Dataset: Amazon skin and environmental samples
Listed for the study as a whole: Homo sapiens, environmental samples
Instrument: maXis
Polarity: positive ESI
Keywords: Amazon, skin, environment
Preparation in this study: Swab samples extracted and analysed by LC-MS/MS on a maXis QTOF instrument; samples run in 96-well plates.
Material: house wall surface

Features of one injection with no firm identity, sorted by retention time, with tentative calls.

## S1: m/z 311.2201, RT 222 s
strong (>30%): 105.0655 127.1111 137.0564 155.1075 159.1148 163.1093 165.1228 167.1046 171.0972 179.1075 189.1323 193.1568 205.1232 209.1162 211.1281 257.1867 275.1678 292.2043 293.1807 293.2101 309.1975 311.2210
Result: The ion is C18H31O4+. This scan alone may not settle the call. Some main peaks are unassigned, so the spectrum may be mixed.

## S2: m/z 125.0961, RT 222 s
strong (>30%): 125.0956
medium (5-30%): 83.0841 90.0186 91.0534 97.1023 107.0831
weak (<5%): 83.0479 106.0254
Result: The ion is C8H13O+. This scan alone may not settle the call.

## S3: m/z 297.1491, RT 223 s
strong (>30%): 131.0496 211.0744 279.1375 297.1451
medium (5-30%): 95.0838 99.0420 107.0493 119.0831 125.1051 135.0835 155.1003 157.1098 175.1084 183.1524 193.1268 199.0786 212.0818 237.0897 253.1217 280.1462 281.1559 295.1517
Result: The ion is C19H21O3+.
